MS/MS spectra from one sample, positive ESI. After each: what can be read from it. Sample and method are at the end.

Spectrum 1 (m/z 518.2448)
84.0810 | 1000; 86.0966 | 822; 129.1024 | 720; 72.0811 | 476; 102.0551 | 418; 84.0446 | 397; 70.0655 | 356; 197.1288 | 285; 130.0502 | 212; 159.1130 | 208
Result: Best ion formula, uncertain: C21H36N5O10+. (p = 0.53). Retention 0.6 min.
Peaks:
- 197.1288 = C10H17N2O2+
- 159.1130 = C7H15N2O2+
- 130.0502 = C5H8NO3+
- 102.0551 = C4H8NO2+
- 86.0966 = C5H12N+
- 84.0810 = C5H10N+
- 84.0446 = C4H6NO+
- 72.0811 = C4H10N+
- 70.0655 = C4H8N+

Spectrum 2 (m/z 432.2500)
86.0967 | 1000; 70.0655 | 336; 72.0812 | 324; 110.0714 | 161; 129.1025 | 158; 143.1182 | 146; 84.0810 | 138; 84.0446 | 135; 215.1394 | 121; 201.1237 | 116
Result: Low-mass fragments fit 143.1182 C7H15N2O+, 110.0714 C5H8N3+, 86.0967 C5H12N+, 84.0810 C5H10N+, 84.0446 C4H6NO+, 72.0812 C4H10N+, 70.0655 C4H8N+. Commonly read as 110.0714 (histidine immonium), 86.0967 (leucine or isoleucine immonium), 70.0655 (proline immonium), though other structures fit. Formula candidates: C23H34N3O5+ (100% of fragment height). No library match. Retention 0.6 min.

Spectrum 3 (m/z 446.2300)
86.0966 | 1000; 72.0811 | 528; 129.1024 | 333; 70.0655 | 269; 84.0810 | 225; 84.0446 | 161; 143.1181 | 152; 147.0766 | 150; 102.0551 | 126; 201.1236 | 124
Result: Low-mass fragments fit 147.0766 C5H11N2O3+, 143.1181 C7H15N2O+, 102.0551 C4H8NO2+, 86.0966 C5H12N+, 84.0810 C5H10N+, 84.0446 C4H6NO+, 72.0811 C4H10N+, 70.0655 C4H8N+. Commonly read as 86.0966 (leucine or isoleucine immonium), 84.0810 (lysine or pipecolate immonium), 84.0446 (glutamate or glutamine fragment), though other structures fit. Formula candidates: C23H32N3O6+ (100% of fragment height). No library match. Retention 0.5 min.

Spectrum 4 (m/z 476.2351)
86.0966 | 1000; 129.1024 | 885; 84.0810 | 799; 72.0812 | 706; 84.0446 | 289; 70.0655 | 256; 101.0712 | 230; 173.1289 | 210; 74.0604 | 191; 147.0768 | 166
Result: Best ion formula, uncertain: C19H34N5O9+. (p = 0.89). Retention 0.5 min.
Peaks:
- 173.1289 = C8H17N2O2+
- 147.0768 = C5H11N2O3+
- 101.0712 = C4H9N2O+
- 86.0966 = C5H12N+
- 84.0810 = C5H10N+
- 84.0446 = C4H6NO+
- 74.0604 = C3H8NO+
- 72.0812 = C4H10N+
- 70.0655 = C4H8N+

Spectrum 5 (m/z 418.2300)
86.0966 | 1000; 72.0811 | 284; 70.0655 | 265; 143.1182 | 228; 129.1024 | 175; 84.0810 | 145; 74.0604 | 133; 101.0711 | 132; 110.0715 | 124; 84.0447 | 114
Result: Best ion formula, uncertain: C17H32N5O7+. This scan alone may not settle the call. (p = 0.70). Retention 0.6 min.
Peaks:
- 143.1182 = C7H15N2O+
- 110.0715 = C5H8N3+
- 101.0711 = C4H9N2O+
- 86.0966 = C5H12N+
- 84.0810 = C5H10N+
- 84.0447 = C4H6NO+
- 74.0604 = C3H8NO+
- 72.0811 = C4H10N+
- 70.0655 = C4H8N+

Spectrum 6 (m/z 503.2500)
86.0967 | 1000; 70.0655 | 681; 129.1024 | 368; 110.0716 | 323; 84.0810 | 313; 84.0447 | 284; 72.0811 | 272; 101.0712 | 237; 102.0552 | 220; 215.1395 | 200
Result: Low-mass fragments fit 102.0552 C4H8NO2+, 101.0712 C4H9N2O+, 86.0967 C5H12N+, 84.0810 C5H10N+, 84.0447 C4H6NO+, 72.0811 C4H10N+, 70.0655 C4H8N+. Commonly read as 86.0967 (leucine or isoleucine immonium), 84.0810 (lysine or pipecolate immonium), 84.0447 (glutamate or glutamine fragment), though other structures fit. Formula candidates: C25H35N4O7+ (100% of fragment height). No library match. Retention 0.7 min.

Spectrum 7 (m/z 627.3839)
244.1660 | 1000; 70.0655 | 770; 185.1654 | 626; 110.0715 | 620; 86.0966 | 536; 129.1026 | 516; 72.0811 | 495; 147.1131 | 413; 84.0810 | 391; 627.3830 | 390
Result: C28H51N8O8+; most likely C28H50N8O8 as [M+H]+. No structure assigned. (p = 0.80). Retention 0.5 min.
Peaks:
- 627.3830 = C28H51N8O8+ (precursor)
- 244.1660 = C11H22N3O3+
- 185.1654 = C10H21N2O+
- 147.1131 = C6H15N2O2+
- 110.0715 = C5H8N3+
- 86.0966 = C5H12N+
- 84.0810 = C5H10N+
- 72.0811 = C4H10N+
- 70.0655 = C4H8N+

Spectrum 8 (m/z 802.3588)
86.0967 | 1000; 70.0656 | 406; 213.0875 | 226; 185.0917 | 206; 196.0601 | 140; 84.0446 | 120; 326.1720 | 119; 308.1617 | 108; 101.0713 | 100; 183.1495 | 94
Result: C32H52N9O15+; most likely C32H51N9O15 as [M+H]+. No structure assigned. (p = 0.76). Retention 0.7 min.
Peaks:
- 213.0875 = C9H13N2O4+
- 196.0601 = C9H10NO4+
- 185.0917 = C8H13N2O3+
- 183.1495 = C10H19N2O+
- 101.0713 = C4H9N2O+
- 86.0967 = C5H12N+
- 84.0446 = C4H6NO+
- 70.0656 = C4H8N+
Possible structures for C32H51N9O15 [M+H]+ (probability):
- CCC(C)C(NC(=O)C1CCCN1C(=O)C(N)CC(=O)O)C(=O)NC(CCC(N)=O)C(=O)NC(CC(N)=O)C(=O)NC(C(=O)NC(CC(=O)O)C(=O)O)C(C)O (in silico) 17%
- not listed 83%

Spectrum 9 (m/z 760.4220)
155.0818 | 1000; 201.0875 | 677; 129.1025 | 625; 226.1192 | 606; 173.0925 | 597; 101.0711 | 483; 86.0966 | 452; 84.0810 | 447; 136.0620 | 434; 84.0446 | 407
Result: C32H58N9O12+; most likely C32H57N9O12 as [M+H]+. No structure assigned. Class: Carboxylic acids and derivatives. (p = 0.82). Retention 0.5 min.
Peaks:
- 226.1192 = C10H16N3O3+
- 201.0875 = C8H13N2O4+
- 173.0925 = C7H13N2O3+
- 155.0818 = C7H11N2O2+
- 136.0620 = C5H6N5+
- 101.0711 = C4H9N2O+
- 86.0966 = C5H12N+
- 84.0810 = C5H10N+
- 84.0446 = C4H6NO+

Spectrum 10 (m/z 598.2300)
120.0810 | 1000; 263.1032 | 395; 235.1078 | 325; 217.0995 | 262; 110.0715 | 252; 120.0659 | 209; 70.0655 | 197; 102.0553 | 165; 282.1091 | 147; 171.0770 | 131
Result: Low-mass fragments fit 171.0770 C7H11N2O3+, 120.0810 C8H10N+, 120.0659 C4H10NO3+, 110.0715 C5H8N3+, 102.0553 C4H8NO2+, 70.0655 C4H8N+. Commonly read as 120.0810 (phenylalanine immonium), 110.0715 (histidine immonium), 70.0655 (proline immonium), though other structures fit. No formula scored well. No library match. Retention 0.7 min.

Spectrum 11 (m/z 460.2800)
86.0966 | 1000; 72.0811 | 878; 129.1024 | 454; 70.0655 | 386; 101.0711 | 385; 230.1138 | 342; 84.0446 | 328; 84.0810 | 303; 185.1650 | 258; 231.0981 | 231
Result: Best ion formula, uncertain: C21H44NNaO6P+. The call may need more than this one scan. (p = 0.59). Retention 0.6 min.
Peaks:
- 86.0966 = C5H12N+
- 84.0810 = C5H10N+
- 84.0446 = C4H6NO+
- 72.0811 = C4H10N+
- 70.0655 = C4H8N+

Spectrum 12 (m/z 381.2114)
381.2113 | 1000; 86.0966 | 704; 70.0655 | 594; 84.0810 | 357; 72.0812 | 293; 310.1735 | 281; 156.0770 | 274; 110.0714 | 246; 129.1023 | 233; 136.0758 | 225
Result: Low-mass fragments fit 156.0770 C6H10N3O2+, 136.0758 C8H10NO+, 110.0714 C5H8N3+, 86.0966 C5H12N+, 84.0810 C5H10N+, 72.0812 C4H10N+, 70.0655 C4H8N+. Commonly read as 136.0758 (tyrosine immonium), 110.0714 (histidine immonium), 86.0966 (leucine or isoleucine immonium), though other structures fit. No formula scored well. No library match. Retention 0.7 min.

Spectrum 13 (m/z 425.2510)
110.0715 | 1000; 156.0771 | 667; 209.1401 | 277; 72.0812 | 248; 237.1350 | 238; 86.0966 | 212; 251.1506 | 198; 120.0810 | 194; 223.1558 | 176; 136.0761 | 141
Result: C19H33N6O5+; most likely C19H32N6O5 as [M+H]+. No structure assigned. (p = 0.71). Retention 0.5 min.
Peaks:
- 251.1506 = C12H19N4O2+
- 237.1350 = C11H17N4O2+
- 223.1558 = C11H19N4O+
- 209.1401 = C10H17N4O+
- 156.0771 = C6H10N3O2+
- 136.0761 = C8H10NO+
- 120.0810 = C8H10N+
- 110.0715 = C5H8N3+
- 86.0966 = C5H12N+
- 72.0812 = C4H10N+

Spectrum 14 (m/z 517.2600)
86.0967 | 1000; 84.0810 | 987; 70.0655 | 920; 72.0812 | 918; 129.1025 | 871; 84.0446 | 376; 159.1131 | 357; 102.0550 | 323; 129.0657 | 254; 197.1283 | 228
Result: C21H37N6O9+; most likely C21H36N6O9 as [M+H]+. No structure assigned. This scan alone may not settle the call. (p = 0.81). Retention 0.6 min.
Peaks:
- 197.1283 = C10H17N2O2+
- 159.1131 = C7H15N2O2+
- 129.0657 = C5H9N2O2+
- 102.0550 = C4H8NO2+
- 86.0967 = C5H12N+
- 84.0810 = C5H10N+
- 84.0446 = C4H6NO+
- 72.0812 = C4H10N+
- 70.0655 = C4H8N+
Possible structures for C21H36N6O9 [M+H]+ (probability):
- CC(C)C(NC(=O)C(N)CO)C(=O)NC(CC(N)=O)C(=O)N1CCCC1C(=O)NC(C(=O)O)C(C)O (in silico) 11%
- not listed 89%

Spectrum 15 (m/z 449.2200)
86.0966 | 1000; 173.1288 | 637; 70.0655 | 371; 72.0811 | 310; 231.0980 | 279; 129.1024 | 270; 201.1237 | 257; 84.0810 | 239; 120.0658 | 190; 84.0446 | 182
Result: Low-mass fragments fit 173.1288 C8H17N2O2+, 120.0658 C4H10NO3+, 86.0966 C5H12N+, 84.0810 C5H10N+, 84.0446 C4H6NO+, 72.0811 C4H10N+, 70.0655 C4H8N+. Commonly read as 86.0966 (leucine or isoleucine immonium), 84.0810 (lysine or pipecolate immonium), 84.0446 (glutamate or glutamine fragment), though other structures fit. No formula scored well. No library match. Retention 0.7 min.

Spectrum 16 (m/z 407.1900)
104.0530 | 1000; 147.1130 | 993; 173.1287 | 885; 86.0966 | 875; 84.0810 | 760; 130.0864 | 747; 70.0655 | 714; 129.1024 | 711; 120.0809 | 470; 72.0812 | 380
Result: Best ion formula, uncertain: C17H28N4NaO6+. Another ion of the same compound would help confirm this. (p = 0.75). Retention 0.6 min.
Peaks:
- 173.1287 = C8H17N2O2+
- 147.1130 = C6H15N2O2+
- 130.0864 = C6H12NO2+
- 120.0809 = C8H10N+
- 86.0966 = C5H12N+
- 84.0810 = C5H10N+
- 72.0812 = C4H10N+
- 70.0655 = C4H8N+

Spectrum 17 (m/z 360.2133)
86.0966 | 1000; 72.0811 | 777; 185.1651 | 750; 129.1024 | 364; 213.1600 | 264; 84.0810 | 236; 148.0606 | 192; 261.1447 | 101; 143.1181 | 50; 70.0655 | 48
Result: Tentatively Leu-Val-Glu, CC(C)CC(N)C(=O)NC(C(=O)NC(CCC(=O)O)C(=O)O)C(C)C or a related isomer (C16H29N3O6, [M+H]+). Class: Polypeptides. (p = 0.51). Retention 0.6 min.
Peaks:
- 261.1447 = C11H21N2O5+ (C5H9NO lost)
- 213.1600 = C11H21N2O2+
- 185.1651 = C10H21N2O+
- 148.0606 = C5H10NO4+
- 143.1181 = C7H15N2O+
- 86.0966 = C5H12N+
- 84.0810 = C5H10N+
- 72.0811 = C4H10N+
- 70.0655 = C4H8N+
Possible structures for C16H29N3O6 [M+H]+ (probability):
- Val-Ile-Glu, CCC(C)C(NC(=O)C(N)C(C)C)C(=O)NC(CCC(=O)O)C(=O)O 6%
- Leu-Val-Glu, CC(C)CC(N)C(=O)NC(C(=O)NC(CCC(=O)O)C(=O)O)C(C)C 4%
- Ile-Val-Glu, CCC(C)C(N)C(=O)NC(C(=O)NC(CCC(=O)O)C(=O)O)C(C)C 4%
- not listed 86%

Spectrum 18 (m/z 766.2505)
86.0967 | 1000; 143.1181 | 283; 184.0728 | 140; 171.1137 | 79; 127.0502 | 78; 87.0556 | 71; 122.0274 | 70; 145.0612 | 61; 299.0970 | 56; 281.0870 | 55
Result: C27H44N9O13S2+; most likely C27H43N9O13S2 as [M+H]+. No structure assigned. (p = 0.72). Retention 0.7 min.
Peaks:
- 184.0728 = C7H10N3O3+
- 171.1137 = C8H15N2O2+
- 145.0612 = C5H9N2O3+
- 143.1181 = C7H15N2O+
- 127.0502 = C5H7N2O2+
- 122.0274 = C3H8NO2S+
- 87.0556 = C3H7N2O+
- 86.0967 = C5H12N+

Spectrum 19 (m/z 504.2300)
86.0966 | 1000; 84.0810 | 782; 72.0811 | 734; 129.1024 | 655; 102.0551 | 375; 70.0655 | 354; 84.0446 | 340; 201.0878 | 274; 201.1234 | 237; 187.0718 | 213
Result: Best ion formula, uncertain: C20H34N5O10+. (p = 0.75). Retention 0.6 min.
Peaks:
- 201.1234 = C9H17N2O3+
- 201.0878 = C8H13N2O4+
- 187.0718 = C7H11N2O4+
- 102.0551 = C4H8NO2+
- 86.0966 = C5H12N+
- 84.0810 = C5H10N+
- 84.0446 = C4H6NO+
- 72.0811 = C4H10N+
- 70.0655 = C4H8N+

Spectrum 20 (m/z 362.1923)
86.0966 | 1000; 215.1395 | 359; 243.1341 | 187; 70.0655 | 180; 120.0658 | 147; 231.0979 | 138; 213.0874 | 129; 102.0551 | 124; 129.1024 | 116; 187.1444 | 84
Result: Tentatively Leu-Thr-Glu, CC(C)CC(N)C(=O)NC(C(=O)NC(CCC(=O)O)C(=O)O)C(C)O or a related isomer (C15H27N3O7, [M+H]+). Class: Polypeptides. (p = 0.51). Retention 0.5 min.
Peaks:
- 243.1341 = C11H19N2O4+
- 231.0979 = C9H15N2O5+
- 215.1395 = C10H19N2O3+
- 213.0874 = C9H13N2O4+
- 187.1444 = C9H19N2O2+
- 120.0658 = C4H10NO3+
- 102.0551 = C4H8NO2+
- 86.0966 = C5H12N+
- 70.0655 = C4H8N+
Possible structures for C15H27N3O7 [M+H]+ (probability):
- Leu-Glu-Thr, CC(C)CC(N)C(=O)NC(CCC(=O)O)C(=O)NC(C(=O)O)C(C)O 9%
- Ile-Glu-Thr, CCC(C)C(N)C(=O)NC(CCC(=O)O)C(=O)NC(C(=O)O)C(C)O 5%
- Leu-Thr-Glu, CC(C)CC(N)C(=O)NC(C(=O)NC(CCC(=O)O)C(=O)O)C(C)O 4%
- not listed 82%

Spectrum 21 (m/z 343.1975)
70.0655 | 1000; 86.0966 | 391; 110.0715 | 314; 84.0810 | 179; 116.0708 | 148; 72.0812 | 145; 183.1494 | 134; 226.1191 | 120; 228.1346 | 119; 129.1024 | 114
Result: Tentatively Leu-Asn-Pro, CC(C)CC(N)C(=O)NC(CC(N)=O)C(=O)N1CCCC1C(=O)O or a related isomer (C15H26N4O5, [M+H]+). (p = 0.52). Retention 0.5 min.
Peaks:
- 228.1346 = C10H18N3O3+
- 226.1191 = C10H16N3O3+
- 183.1494 = C10H19N2O+
- 116.0708 = C5H10NO2+
- 110.0715 = C5H8N3+
- 86.0966 = C5H12N+
- 84.0810 = C5H10N+
- 72.0812 = C4H10N+
- 70.0655 = C4H8N+
Possible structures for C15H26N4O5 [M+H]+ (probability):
- Leu-Asn-Pro, CC(C)CC(N)C(=O)NC(CC(N)=O)C(=O)N1CCCC1C(=O)O 38%
- Ile-Asn-Pro, CCC(C)C(N)C(=O)NC(CC(N)=O)C(=O)N1CCCC1C(=O)O 7%
- not listed 55%

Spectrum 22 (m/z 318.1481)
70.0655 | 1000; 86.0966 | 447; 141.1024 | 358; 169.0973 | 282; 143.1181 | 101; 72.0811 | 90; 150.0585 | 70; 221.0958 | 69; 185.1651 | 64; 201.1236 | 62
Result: Tentatively Pro-Ala-Met, CSCCC(NC(=O)C(C)NC(=O)C1CCCN1)C(=O)O or a related isomer (C13H23N3O4S, [M+H]+). (p = 0.55). Retention 0.5 min.
Peaks:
- 221.0958 = C8H17N2O3S+ (C5H7NO lost)
- 201.1236 = C9H17N2O3+
- 185.1651 = C10H21N2O+
- 169.0973 = C8H13N2O2+
- 150.0585 = C5H12NO2S+
- 143.1181 = C7H15N2O+
- 141.1024 = C7H13N2O+
- 86.0966 = C5H12N+
- 72.0811 = C4H10N+
- 70.0655 = C4H8N+
Possible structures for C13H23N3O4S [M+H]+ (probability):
- Pro-Ala-Met, CSCCC(NC(=O)C(C)NC(=O)C1CCCN1)C(=O)O 55%
- not listed 45%

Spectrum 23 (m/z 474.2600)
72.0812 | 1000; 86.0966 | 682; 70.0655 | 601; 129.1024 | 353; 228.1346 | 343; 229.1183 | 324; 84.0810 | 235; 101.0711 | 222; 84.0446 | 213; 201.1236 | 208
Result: Low-mass fragments fit 101.0711 C4H9N2O+, 86.0966 C5H12N+, 84.0810 C5H10N+, 84.0446 C4H6NO+, 72.0812 C4H10N+, 70.0655 C4H8N+. Commonly read as 86.0966 (leucine or isoleucine immonium), 84.0810 (lysine or pipecolate immonium), 84.0446 (glutamate or glutamine fragment), though other structures fit. Formula candidates: C25H36N3O6+ (100% of fragment height). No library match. Retention 0.7 min.

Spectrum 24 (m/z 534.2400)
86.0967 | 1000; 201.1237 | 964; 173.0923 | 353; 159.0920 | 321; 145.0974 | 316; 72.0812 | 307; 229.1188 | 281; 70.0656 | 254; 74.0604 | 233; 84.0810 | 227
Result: Best ion formula, uncertain: C21H36N5O11+. (p = 0.65). Retention 0.6 min.
Peaks:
- 229.1188 = C10H17N2O4+
- 201.1237 = C9H17N2O3+
- 173.0923 = C7H13N2O3+
- 159.0920 = C10H11N2+
- 145.0974 = C6H13N2O2+
- 86.0967 = C5H12N+
- 84.0810 = C5H10N+
- 74.0604 = C3H8NO+
- 72.0812 = C4H10N+
- 70.0656 = C4H8N+

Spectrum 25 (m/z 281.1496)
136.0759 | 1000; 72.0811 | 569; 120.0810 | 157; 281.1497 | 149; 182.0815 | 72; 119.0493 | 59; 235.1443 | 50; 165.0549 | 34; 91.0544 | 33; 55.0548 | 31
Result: Tentatively Val-Tyr, CC(C)C(N)C(=O)NC(Cc1ccc(O)cc1)C(=O)O or a related isomer (C14H20N2O4, [M+H]+). Class: Carboxylic acids and derivatives. (p = 0.69). Retention 0.5 min.
Peaks:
- 281.1497 = C14H21N2O4+ (precursor)
- 235.1443 = C13H19N2O2+ (CH2O2 lost)
- 182.0815 = C9H12NO3+ (C5H9NO lost)
- 136.0759 = C8H10NO+
- 120.0810 = C8H10N+
- 119.0493 = C8H7O+
- 72.0811 = C4H10N+
Possible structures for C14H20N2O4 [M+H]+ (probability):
- Val-Tyr, CC(C)C(N)C(=O)NC(Cc1ccc(O)cc1)C(=O)O 22%
- Tyrosyl-Valine, CC(C)C(NC(=O)C(N)Cc1ccc(O)cc1)C(=O)O 5%
- not listed 73%

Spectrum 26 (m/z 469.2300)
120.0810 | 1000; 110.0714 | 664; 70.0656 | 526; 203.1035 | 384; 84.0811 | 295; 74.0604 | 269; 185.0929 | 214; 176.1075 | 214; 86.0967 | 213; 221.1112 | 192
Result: Best ion formula, uncertain: C21H33N4O8+. The call may need more than this one scan. (p = 0.57). Retention 0.7 min.
Peaks:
- 203.1035 = C8H15N2O4+
- 185.0929 = C8H13N2O3+
- 176.1075 = C11H14NO+
- 120.0810 = C8H10N+
- 110.0714 = C5H8N3+
- 86.0967 = C5H12N+
- 84.0811 = C5H10N+
- 74.0604 = C3H8NO+
- 70.0656 = C4H8N+
Possible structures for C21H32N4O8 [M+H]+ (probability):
- CC(C)C(NC(=O)C(N)CO)C(=O)NC(C(=O)NC(Cc1ccc(O)cc1)C(=O)O)C(C)O (in silico) 10%
- not listed 90%

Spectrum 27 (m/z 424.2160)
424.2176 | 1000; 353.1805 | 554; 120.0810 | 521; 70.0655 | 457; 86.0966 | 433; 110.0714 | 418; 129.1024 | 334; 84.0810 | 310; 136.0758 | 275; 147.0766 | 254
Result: C17H31N5NaO6+; most likely C17H31N5O6 as [M+Na]+. No structure assigned. Class: Polypeptides. This scan alone may not settle the call. (p = 0.87). Retention 0.6 min.
Peaks:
- 424.2176 = C17H31N5NaO6+ (precursor)
- 353.1805 = C14H26N4NaO5+ (C3H5NO lost)
- 147.0766 = C5H11N2O3+
- 136.0758 = C8H10NO+
- 120.0810 = C8H10N+
- 110.0714 = C5H8N3+
- 86.0966 = C5H12N+
- 84.0810 = C5H10N+
- 70.0655 = C4H8N+
Possible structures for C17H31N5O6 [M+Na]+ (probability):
- CCC(C)C(NC(=O)C(C)NC(=O)C(N)CCC(N)=O)C(=O)NC(C)C(=O)O (in silico) 11%
- CC(C)CC(NC(=O)C(C)NC(=O)C(N)CCC(N)=O)C(=O)NC(C)C(=O)O (in silico) 4%
- not listed 85%

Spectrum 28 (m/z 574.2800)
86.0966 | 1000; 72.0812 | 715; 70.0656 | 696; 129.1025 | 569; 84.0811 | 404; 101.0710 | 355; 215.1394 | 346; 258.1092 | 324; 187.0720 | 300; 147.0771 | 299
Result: Best ion formula, uncertain: C23H40N7O10+. Another ion of the same compound would help confirm this. (p = 0.72). Retention 0.6 min.
Peaks:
- 215.1394 = C10H19N2O3+
- 187.0720 = C7H11N2O4+
- 147.0771 = C5H11N2O3+
- 101.0710 = C4H9N2O+
- 86.0966 = C5H12N+
- 84.0811 = C5H10N+
- 72.0812 = C4H10N+
- 70.0656 = C4H8N+

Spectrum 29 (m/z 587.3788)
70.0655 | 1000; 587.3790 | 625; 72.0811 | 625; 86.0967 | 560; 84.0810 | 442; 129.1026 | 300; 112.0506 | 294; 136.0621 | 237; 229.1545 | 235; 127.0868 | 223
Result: Low-mass fragments fit 136.0621 C5H6N5+, 127.0868 C6H11N2O+, 112.0506 C4H6N3O+, 86.0967 C5H12N+, 84.0810 C5H10N+, 72.0811 C4H10N+, 70.0655 C4H8N+. Commonly read as 136.0621 (protonated adenine), 86.0967 (leucine or isoleucine immonium), 84.0810 (lysine or pipecolate immonium), though other structures fit. No formula scored well. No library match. Retention 0.7 min.

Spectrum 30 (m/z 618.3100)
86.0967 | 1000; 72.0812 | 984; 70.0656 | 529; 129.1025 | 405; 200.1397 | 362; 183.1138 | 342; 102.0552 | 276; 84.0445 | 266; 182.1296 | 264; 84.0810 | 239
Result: Low-mass fragments fit 102.0552 C4H8NO2+, 86.0967 C5H12N+, 84.0810 C5H10N+, 84.0445 C4H6NO+, 72.0812 C4H10N+, 70.0656 C4H8N+. Commonly read as 86.0967 (leucine or isoleucine immonium), 84.0810 (lysine or pipecolate immonium), 84.0445 (glutamate or glutamine fragment), though other structures fit. No formula scored well. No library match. Retention 0.7 min.

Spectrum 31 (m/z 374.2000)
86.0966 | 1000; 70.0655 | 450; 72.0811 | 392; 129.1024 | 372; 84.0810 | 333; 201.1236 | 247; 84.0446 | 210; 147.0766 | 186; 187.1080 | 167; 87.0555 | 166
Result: Low-mass fragments fit 147.0766 C5H11N2O3+, 87.0555 C3H7N2O+, 86.0966 C5H12N+, 84.0810 C5H10N+, 84.0446 C4H6NO+, 72.0811 C4H10N+, 70.0655 C4H8N+. Commonly read as 86.0966 (leucine or isoleucine immonium), 84.0810 (lysine or pipecolate immonium), 84.0446 (glutamate or glutamine fragment), though other structures fit. No formula scored well. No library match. Retention 0.6 min.

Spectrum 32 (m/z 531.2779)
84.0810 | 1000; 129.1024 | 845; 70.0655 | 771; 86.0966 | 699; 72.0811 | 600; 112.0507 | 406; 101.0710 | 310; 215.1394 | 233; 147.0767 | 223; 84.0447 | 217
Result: Best ion formula, uncertain: C22H39N6O9+. The call may need more than this one scan. (p = 0.77). Retention 0.6 min.
Peaks:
- 215.1394 = C10H19N2O3+
- 147.0767 = C5H11N2O3+
- 112.0507 = C4H6N3O+
- 101.0710 = C4H9N2O+
- 86.0966 = C5H12N+
- 84.0810 = C5H10N+
- 84.0447 = C4H6NO+
- 72.0811 = C4H10N+
- 70.0655 = C4H8N+

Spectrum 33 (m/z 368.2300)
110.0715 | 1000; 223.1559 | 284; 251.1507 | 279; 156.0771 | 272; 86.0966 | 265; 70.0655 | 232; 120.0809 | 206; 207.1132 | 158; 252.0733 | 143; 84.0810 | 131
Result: Tentatively CC(C)CC(N)C(=O)NC(Cc1cnc[nH]1)C(=O)NC(C(=O)O)C(C)C or a related isomer (C17H29N5O4, [M+H]+). (p = 0.51). Retention 0.6 min.
Peaks:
- 251.1507 = C12H19N4O2+
- 223.1559 = C11H19N4O+
- 207.1132 = C11H15N2O2+
- 156.0771 = C6H10N3O2+
- 120.0809 = C8H10N+
- 110.0715 = C5H8N3+
- 86.0966 = C5H12N+
- 84.0810 = C5H10N+
- 70.0655 = C4H8N+

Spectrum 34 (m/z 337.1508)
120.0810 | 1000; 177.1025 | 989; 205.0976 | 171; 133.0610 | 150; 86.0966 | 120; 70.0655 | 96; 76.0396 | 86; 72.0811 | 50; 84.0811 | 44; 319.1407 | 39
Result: Tentatively NCC(=O)NC(Cc1ccccc1)C(=O)NCC(=O)NCC(=O)O or a related isomer (C15H20N4O5, [M+H]+). Class: Polypeptides. (p = 0.67). Retention 0.7 min.
Peaks:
- 205.0976 = C11H13N2O2+
- 177.1025 = C10H13N2O+
- 133.0610 = C4H9N2O3+
- 120.0810 = C8H10N+
- 86.0966 = C5H12N+
- 84.0811 = C5H10N+
- 76.0396 = C2H6NO2+
- 72.0811 = C4H10N+
- 70.0655 = C4H8N+
Possible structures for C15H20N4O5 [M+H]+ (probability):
- NCC(=O)NC(Cc1ccccc1)C(=O)NCC(=O)NCC(=O)O 67%
- not listed 33%

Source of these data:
Species: Mus musculus
Acquired on: Q Exactive
Material: jejunum
Method: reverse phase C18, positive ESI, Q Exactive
Extract: methanol-water (1:1)
Dataset: ABX 3D Mouse Plates 1-16
Repository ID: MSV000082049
